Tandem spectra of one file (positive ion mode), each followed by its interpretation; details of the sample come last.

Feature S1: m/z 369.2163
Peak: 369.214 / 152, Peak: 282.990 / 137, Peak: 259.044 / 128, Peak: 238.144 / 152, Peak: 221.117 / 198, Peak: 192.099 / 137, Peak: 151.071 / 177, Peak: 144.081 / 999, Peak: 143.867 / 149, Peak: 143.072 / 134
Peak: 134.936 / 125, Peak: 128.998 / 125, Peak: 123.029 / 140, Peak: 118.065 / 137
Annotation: Best ion formula, uncertain: C22H29N2O3+. Estimated probability 0.87. Retention time: 256 s.
Assigned peaks: m/z 238.144 C13H20NO3+ loss of C9H9N; m/z 221.117 C13H17O3+ loss of C9H12N2; m/z 144.081 C10H10N+; m/z 143.072 C7H11O3+; m/z 118.065 C8H8N+
Candidates for C22H28N2O3 [M+H]+, with the chance of each: Hirsutine, CCC1CN2CCc3c([nH]c4ccccc34)C2CC1C(=COC)C(=O)OC, p=0.14; something else, p=0.86

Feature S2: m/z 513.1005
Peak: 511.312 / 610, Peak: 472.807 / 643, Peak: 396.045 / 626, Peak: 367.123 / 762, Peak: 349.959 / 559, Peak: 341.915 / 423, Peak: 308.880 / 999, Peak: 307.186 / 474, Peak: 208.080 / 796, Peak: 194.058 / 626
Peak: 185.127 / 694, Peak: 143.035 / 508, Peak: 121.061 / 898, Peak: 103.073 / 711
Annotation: Best ion formula, uncertain: C23H23ClN2NaO8+. Another ion of the same compound would help confirm this. Estimated probability 0.72. Retention time: 265 s.
Assigned peaks: m/z 208.080 C7H14NO6+

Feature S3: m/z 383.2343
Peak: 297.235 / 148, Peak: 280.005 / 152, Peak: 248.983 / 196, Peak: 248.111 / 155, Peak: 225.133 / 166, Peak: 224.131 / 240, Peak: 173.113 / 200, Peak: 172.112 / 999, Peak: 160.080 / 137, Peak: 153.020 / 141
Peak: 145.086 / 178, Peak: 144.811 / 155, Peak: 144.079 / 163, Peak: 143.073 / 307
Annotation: Best ion formula, uncertain: C23H31N2O3+. Estimated probability 0.64. Retention time: 267 s.
Assigned peaks: m/z 297.235 C20H29N2+ loss of C3H2O3; m/z 172.112 C12H14N+; m/z 145.086 C7H13O3+; m/z 144.079 C10H10N+

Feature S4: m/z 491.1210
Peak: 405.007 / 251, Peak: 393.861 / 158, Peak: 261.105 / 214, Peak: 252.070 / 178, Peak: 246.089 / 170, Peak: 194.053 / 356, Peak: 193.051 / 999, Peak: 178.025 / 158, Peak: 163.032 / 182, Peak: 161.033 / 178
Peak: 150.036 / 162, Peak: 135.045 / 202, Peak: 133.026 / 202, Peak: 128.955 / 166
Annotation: Likely COc1cc(OC)c(NC(=O)C2CCC(=O)N2C2OC(=O)c3c2ccc(OC)c3OC)cc1Cl (C23H23ClN2O8, [M+H]+). Estimated probability 0.83. Retention time: 267 s.
Assigned peaks: m/z 252.070 C8H14NO8+; m/z 193.051 C10H9O4+; m/z 178.025 C6H9ClNO3+; m/z 163.032 C10H8Cl+; m/z 135.045 C8H7O2+ methylenedioxybenzyl or methoxybenzoyl; m/z 133.026 C3H5N2O4+
Candidates for C23H23ClN2O8 [M+H]+, with the chance of each: COc1cc(OC)c(NC(=O)C2CCC(=O)N2C2OC(=O)c3c2ccc(OC)c3OC)cc1Cl, p=0.83; something else, p=0.17

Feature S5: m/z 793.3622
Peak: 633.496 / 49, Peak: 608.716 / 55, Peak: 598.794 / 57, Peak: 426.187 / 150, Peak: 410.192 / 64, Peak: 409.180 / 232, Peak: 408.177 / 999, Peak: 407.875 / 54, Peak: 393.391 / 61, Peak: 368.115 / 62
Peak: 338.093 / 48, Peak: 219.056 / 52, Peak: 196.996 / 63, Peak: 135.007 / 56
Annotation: [2M+Na]+ of C22H27NO5; a weak lead is Cc1c(C)c2ccc(OCC(=O)N3CCC4(O)CCCCC4C3)cc2oc1=O or something close to it. Another ion of the same compound would help confirm this. Estimated probability 0.69. Retention time: 273 s.
Assigned peaks: m/z 338.093 C24H13NNa+

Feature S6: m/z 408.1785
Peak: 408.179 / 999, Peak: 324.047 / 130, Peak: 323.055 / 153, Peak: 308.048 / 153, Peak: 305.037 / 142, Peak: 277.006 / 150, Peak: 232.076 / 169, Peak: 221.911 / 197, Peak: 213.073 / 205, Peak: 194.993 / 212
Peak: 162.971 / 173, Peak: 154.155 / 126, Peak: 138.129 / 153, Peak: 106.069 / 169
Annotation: Composition C22H27NNaO5+; not identified further. Another ion of the same compound would help confirm this. Retention time: 274 s.

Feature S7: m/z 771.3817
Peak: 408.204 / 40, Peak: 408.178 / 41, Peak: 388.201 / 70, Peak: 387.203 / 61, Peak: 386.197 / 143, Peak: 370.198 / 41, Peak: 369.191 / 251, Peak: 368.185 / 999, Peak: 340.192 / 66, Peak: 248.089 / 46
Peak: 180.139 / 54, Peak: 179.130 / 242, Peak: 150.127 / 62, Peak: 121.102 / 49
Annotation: Best ion formula, uncertain: C44H55N2O10+. Another ion of the same compound would help confirm this. Estimated probability 0.72. Retention time: 275 s.
Assigned peaks: m/z 386.197 C22H28NO5+; m/z 368.185 C22H26NO4+; m/z 340.192 C21H26NO3+; m/z 180.139 C11H18NO+; m/z 150.127 C10H16N+; m/z 121.102 C9H13+

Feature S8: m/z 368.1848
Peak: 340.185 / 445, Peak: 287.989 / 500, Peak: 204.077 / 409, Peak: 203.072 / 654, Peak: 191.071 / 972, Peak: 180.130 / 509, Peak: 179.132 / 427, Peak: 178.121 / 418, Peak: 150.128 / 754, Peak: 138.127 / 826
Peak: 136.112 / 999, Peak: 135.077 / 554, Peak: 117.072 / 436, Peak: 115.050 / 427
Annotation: Composition C22H26NO4+; not identified further. Retention time: 276 s.

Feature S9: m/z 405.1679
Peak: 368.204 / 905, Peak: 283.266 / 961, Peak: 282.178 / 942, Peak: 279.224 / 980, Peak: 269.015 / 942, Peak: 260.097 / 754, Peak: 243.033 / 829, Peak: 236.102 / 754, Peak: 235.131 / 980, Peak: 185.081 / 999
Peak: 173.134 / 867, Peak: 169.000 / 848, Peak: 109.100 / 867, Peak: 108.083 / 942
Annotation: Best ion formula, uncertain: C23H26NaO5+. Another ion of the same compound would help confirm this. Some main peaks are unassigned, so the spectrum may be mixed. Retention time: 276 s.

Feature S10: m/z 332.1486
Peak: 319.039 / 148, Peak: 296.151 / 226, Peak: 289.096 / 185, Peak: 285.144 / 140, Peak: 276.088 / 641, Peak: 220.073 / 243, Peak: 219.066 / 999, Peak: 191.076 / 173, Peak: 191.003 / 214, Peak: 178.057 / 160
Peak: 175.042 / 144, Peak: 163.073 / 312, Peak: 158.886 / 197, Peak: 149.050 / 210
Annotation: Best ion formula, uncertain: C18H22NO5+. Estimated probability 0.51. Retention time: 283 s.
Assigned peaks: m/z 276.088 C14H14NO5+ loss of C4H8; m/z 219.066 C12H11O4+ loss of C6H11NO

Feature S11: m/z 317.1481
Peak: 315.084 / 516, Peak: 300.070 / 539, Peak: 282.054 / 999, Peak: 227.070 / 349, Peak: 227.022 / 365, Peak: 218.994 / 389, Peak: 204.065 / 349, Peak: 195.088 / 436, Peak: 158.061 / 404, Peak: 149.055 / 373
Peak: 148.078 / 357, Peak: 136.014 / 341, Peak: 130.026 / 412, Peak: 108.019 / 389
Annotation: Best ion formula, uncertain: C17H21N2O4+. Another ion of the same compound would help confirm this. Some main peaks are unassigned, so the spectrum may be mixed. Retention time: 290 s.

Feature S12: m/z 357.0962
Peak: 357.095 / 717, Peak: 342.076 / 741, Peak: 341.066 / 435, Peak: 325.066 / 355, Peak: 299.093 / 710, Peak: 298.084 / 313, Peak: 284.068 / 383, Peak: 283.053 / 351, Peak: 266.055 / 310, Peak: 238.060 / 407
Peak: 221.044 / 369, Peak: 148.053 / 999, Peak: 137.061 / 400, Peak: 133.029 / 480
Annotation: C19H17O7+; most likely C19H16O7 as [M+H]+. No structure assigned. Estimated probability 0.83. Retention time: 301 s.
Assigned peaks: m/z 357.095 C19H17O7+ (precursor); m/z 341.066 C18H13O7+ loss of CH4; m/z 299.093 C17H15O5+ loss of C2H2O2; m/z 221.044 C11H9O5+ loss of C8H8O2; m/z 137.061 C8H9O2+; m/z 133.029 C8H5O2+
Candidates for C19H16O7 [M+H]+, with the chance of each: COc1ccc(C=C2Oc3cc(OCC(=O)O)ccc3C2=O)c(OC)c1, p=0.14; COc1ccc(OC)c(C=C2Oc3cc(OCC(=O)O)ccc3C2=O)c1, p=0.04; something else, p=0.82

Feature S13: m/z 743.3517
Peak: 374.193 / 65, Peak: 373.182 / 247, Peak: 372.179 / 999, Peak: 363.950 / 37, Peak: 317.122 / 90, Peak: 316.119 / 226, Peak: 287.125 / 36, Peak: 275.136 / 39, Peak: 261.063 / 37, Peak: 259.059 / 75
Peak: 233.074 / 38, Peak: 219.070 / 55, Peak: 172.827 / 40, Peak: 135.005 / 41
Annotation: Best ion formula, uncertain: C42H51N2O10+. Another ion of the same compound would help confirm this. Estimated probability 0.58. Retention time: 313 s.
Assigned peaks: m/z 316.119 C17H18NO5+; m/z 135.005 C2H3N2O5+

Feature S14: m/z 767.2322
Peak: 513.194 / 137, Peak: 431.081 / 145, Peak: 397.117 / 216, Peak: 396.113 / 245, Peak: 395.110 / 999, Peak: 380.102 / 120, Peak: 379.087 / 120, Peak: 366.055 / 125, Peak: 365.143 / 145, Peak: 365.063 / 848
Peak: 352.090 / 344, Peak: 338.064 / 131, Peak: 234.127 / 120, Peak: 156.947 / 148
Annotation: Best ion formula, uncertain: C40H40NaO14+. This scan alone may not settle the call. Estimated probability 0.78. Retention time: 316 s.

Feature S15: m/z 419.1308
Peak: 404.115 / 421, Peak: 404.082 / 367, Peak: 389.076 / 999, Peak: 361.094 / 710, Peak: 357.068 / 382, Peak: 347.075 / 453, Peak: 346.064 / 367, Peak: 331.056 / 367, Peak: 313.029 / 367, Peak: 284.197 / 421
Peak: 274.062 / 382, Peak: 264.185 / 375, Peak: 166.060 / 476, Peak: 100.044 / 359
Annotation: Best ion formula, uncertain: C21H23O9+. This scan alone may not settle the call. Some main peaks are unassigned, so the spectrum may be mixed. Retention time: 316 s.

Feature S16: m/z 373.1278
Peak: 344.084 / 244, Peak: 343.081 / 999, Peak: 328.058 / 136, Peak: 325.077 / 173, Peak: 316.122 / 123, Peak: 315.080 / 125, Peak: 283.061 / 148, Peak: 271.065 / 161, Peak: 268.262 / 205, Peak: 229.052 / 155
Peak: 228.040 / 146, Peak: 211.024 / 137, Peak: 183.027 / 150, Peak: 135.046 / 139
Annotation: [M+H]+ of C20H20O7; a weak lead is Tangeritin, COc1ccc(-c2cc(=O)c3c(OC)c(OC)c(OC)c(OC)c3o2)cc1 or something close to it. Class: Flavonoids. Estimated probability 0.55. Retention time: 317 s.
Assigned peaks: m/z 343.081 C18H15O7+ loss of C2H6; m/z 283.061 C16H11O5+ loss of C4H10O2; m/z 229.052 C13H9O4+ loss of C7H12O3; m/z 211.024 C9H7O6+ loss of C11H14O; m/z 183.027 C8H7O5+ loss of C12H14O2; m/z 135.046 C8H7O2+
Candidates for C20H20O7 [M+H]+, with the chance of each: Tangeritin, COc1ccc(-c2cc(=O)c3c(OC)c(OC)c(OC)c(OC)c3o2)cc1, p=0.11; Auranetin, COc1ccc(-c2oc3c(OC)c(OC)c(OC)cc3c(=O)c2OC)cc1, p=0.06; 3,5,6,7,8-Pentamethoxyflavone, COc1c(OC)c(OC)c2c(=O)c(OC)c(-c3ccccc3)oc2c1OC, p=0.03; something else, p=0.80

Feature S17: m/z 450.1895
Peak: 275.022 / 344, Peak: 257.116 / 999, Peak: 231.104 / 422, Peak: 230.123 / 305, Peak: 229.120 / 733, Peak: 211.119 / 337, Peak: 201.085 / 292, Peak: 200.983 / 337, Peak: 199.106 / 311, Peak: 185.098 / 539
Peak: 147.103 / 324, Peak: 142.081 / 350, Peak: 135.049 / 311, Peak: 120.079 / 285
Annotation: Likely Cc1c(OC(C)C(=O)NC(Cc2ccccc2)C(=O)O)ccc2c3c(c(=O)oc12)CCCC3 (C26H27NO6, [M+H]+). Retention time: 325 s.

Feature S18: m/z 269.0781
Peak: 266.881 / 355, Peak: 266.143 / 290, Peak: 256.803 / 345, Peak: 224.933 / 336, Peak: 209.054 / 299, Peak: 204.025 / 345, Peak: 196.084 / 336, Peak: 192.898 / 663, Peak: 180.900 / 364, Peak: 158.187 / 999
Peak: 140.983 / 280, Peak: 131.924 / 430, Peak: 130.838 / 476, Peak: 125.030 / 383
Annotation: Best ion formula, uncertain: C16H13O4+. This scan alone may not settle the call. Some main peaks are unassigned, so the spectrum may be mixed. Retention time: 326 s.

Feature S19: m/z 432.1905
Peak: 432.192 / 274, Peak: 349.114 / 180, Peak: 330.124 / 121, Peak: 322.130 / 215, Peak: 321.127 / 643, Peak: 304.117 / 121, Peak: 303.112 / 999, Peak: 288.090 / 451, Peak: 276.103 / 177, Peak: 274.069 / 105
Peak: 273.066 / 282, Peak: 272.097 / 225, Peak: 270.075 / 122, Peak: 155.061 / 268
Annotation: [M+H]+ of C25H25N3O4; a weak lead is COc1ccc(-c2nc(C(=O)NCC3CCCO3)cc3c2[nH]c2ccccc23)c(OC)c1 or something close to it. Estimated probability 0.51. Retention time: 327 s.
Assigned peaks: m/z 432.192 C25H26N3O4+ (precursor); m/z 330.124 C20H16N3O2+ loss of C5H10O2; m/z 303.112 C19H15N2O2+ loss of C6H11NO2; m/z 276.103 C18H14NO2+ loss of C7H12N2O2; m/z 273.066 C17H9N2O2+ loss of C8H17NO2; m/z 270.075 C15H12NO4+ loss of C10H14N2; m/z 155.061 C10H7N2+
Candidates for C25H25N3O4 [M+H]+, with the chance of each: COc1ccc(OC)c(-c2nc(C(=O)NCC3CCCO3)cc3c2[nH]c2ccccc23)c1, p=0.22; COc1ccc(-c2nc(C(=O)NCC3CCCO3)cc3c2[nH]c2ccccc23)c(OC)c1, p=0.19; something else, p=0.59

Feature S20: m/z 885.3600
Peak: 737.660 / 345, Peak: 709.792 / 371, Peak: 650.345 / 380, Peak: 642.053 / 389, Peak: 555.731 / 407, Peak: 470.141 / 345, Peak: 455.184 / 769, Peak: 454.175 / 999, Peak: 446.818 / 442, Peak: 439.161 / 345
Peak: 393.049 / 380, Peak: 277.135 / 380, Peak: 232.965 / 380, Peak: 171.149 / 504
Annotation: Tentatively COc1ccc(OC)c(-c2nc(C(=O)NCC3CCCO3)cc3c2[nH]c2ccccc23)c1 (C25H25N3O4, [2M+Na]+). Another ion of the same compound would help confirm this. Estimated probability 0.55. Retention time: 329 s.
Assigned peaks: m/z 171.149 C9H19N2O+

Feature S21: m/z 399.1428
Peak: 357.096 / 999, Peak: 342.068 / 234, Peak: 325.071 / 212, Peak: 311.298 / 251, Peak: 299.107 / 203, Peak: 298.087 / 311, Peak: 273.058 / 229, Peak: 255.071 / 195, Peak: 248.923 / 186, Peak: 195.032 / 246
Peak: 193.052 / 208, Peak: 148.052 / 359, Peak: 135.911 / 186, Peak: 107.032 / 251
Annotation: Losses from the precursor: C3H6 to 357.096. Fragments with one fitting formula: 107.032 C3H7O4+. Formula: undetermined. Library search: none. Retention time: 362 s.

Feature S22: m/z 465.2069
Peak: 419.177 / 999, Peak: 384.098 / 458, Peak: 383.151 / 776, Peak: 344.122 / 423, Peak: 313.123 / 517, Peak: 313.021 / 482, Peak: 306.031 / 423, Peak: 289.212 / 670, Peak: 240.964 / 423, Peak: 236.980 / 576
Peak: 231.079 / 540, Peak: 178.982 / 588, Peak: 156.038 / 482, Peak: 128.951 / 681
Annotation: Formula: undetermined. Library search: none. Retention time: 365 s.

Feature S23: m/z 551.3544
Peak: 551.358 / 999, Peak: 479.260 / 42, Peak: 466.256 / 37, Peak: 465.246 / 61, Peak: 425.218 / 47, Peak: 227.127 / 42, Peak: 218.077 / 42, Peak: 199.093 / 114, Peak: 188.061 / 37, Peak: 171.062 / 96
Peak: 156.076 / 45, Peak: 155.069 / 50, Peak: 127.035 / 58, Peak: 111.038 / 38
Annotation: Best ion formula, uncertain: C29H52NaO8+. Estimated probability 0.58. Retention time: 380 s.
Assigned peaks: m/z 551.358 C29H52NaO8+ (precursor); m/z 479.260 C24H40NaO8+ loss of C5H12; m/z 465.246 C23H38NaO8+ loss of C6H14; m/z 425.218 C20H34NaO8+ loss of C9H18; m/z 199.093 C8H16NaO4+; m/z 171.062 C6H12NaO4+
Candidates for C29H52O8 [M+Na]+, with the chance of each: CCCCCCCCCc1ccc(OCCOCCOCCOCCOCCOCCOCCO)cc1, p=0.10; CCCCCCCCCc1ccccc1OCCOCCOCCOCCOCCOCCOCCO, p=0.05; something else, p=0.85

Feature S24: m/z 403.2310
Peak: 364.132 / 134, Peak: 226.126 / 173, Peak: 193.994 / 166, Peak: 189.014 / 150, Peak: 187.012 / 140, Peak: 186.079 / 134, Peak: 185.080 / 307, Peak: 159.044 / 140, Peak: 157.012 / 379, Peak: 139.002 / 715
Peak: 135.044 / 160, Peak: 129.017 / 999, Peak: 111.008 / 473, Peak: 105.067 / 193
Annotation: Best ion formula, uncertain: C20H35O8+. Estimated probability 0.69. Retention time: 401 s.
Assigned peaks: m/z 185.080 C9H13O4+; m/z 159.044 C10H7O2+; m/z 157.012 C6H5O5+; m/z 135.044 C8H7O2+; m/z 129.017 C5H5O4+; m/z 111.008 C5H3O3+

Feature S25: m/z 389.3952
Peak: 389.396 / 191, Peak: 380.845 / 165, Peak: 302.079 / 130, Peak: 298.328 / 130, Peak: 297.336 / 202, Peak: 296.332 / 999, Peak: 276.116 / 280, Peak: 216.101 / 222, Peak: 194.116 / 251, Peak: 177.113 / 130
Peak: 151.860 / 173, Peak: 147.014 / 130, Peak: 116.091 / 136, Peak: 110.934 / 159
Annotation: Best ion formula, uncertain: C27H50N+. What was isolated is the M+1 isotope of that ion. Retention time: 408 s.

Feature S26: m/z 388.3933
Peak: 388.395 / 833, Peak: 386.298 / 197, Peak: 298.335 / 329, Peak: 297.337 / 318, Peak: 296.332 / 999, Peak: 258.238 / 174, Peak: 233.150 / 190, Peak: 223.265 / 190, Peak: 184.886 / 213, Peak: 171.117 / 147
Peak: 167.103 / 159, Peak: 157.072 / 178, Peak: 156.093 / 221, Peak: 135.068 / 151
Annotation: [M]+ of C27H50N; a weak lead is N-Benzyldimethylstearyl ammonium, CCCCCCCCCCCCCCCCCC[N+](C)(C)Cc1ccccc1 or something close to it. Retention time: 409 s.

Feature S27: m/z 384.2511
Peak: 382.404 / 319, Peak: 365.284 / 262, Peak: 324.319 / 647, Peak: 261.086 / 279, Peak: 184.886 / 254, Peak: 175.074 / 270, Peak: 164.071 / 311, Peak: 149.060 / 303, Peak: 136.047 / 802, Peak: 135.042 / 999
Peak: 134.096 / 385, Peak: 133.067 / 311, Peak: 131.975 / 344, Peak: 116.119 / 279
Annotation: Best ion formula, uncertain: C24H34NO3+. Some main peaks are unassigned, so the spectrum may be mixed. Retention time: 418 s.

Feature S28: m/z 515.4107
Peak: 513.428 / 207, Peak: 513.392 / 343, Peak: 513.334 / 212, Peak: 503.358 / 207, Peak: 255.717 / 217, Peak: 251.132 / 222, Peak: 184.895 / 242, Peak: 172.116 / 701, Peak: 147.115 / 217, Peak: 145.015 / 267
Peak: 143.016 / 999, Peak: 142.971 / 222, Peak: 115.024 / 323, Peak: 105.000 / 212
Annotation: Best ion formula, uncertain: C30H59O4S+. Some main peaks are unassigned, so the spectrum may be mixed. Retention time: 467 s.

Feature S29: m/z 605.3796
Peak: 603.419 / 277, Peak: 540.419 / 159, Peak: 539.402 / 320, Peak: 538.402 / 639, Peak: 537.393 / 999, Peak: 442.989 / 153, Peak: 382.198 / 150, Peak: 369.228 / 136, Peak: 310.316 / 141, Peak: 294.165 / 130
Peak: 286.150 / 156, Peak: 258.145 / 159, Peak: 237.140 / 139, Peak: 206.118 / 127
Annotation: Formula: undetermined. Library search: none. Retention time: 495 s.

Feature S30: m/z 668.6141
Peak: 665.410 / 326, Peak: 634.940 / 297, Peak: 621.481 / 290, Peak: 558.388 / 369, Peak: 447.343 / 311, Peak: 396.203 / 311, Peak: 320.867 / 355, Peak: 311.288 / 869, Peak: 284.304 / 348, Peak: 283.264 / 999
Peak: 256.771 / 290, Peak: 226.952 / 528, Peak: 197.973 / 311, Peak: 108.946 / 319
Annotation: Best ion formula, uncertain: C41H82NO5+. This scan alone may not settle the call. Some main peaks are unassigned, so the spectrum may be mixed. Retention time: 551 s.

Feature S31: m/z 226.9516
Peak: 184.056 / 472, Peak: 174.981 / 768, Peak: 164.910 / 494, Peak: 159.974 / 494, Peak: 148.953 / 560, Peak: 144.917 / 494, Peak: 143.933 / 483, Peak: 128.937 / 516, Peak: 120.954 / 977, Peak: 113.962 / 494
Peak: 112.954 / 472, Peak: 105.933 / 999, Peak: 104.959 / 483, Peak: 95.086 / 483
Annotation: Formula: undetermined. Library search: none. Retention time: 579 s.

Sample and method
Acquired on: maXis
Run type: standard
Method: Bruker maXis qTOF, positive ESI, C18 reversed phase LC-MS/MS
Material: natural product library compound MLS000877015
Data set: NIH Natural Products Library
Repository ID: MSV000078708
